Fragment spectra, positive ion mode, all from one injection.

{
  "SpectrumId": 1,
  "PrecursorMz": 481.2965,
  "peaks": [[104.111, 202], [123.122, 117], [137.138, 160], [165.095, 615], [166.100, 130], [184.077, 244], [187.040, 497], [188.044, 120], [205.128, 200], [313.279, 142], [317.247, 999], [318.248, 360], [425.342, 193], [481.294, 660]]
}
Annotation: Best ion formula, uncertain: C28H42NaO5+. Another ion of the same compound would help confirm this. tR 7.0 min.

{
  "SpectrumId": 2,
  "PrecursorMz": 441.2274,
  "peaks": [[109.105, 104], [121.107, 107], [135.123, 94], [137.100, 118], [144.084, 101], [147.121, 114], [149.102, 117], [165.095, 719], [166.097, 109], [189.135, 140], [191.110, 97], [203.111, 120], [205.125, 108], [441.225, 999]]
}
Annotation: Composition C24H34NaO6+; not identified further. This scan alone may not settle the call. Much of the strong signal is not assigned to this ion. tR 7.0 min.

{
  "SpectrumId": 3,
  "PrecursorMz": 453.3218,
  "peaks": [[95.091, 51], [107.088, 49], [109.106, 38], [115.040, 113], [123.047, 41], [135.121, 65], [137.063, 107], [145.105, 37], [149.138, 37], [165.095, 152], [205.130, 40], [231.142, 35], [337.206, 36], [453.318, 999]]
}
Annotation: Best ion formula, uncertain: C24H46NaO6+. This scan alone may not settle the call. tR 7.0 min.

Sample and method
Species: Mus musculus
Acquired on: impact
Preparation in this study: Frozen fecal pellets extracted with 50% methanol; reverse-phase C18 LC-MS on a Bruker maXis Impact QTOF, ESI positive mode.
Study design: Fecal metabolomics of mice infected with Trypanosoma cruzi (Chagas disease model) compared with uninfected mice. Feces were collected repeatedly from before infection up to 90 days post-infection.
Sample: time: day 0 post-infection; material: feces; treatment: uninfected control; method: LC-MS C18 positive ESI, maXis Impact; health: healthy; infection phase: pre; extract: 50% methanol; latitude and longitude as deposited: 32.84 N, 117.26 W
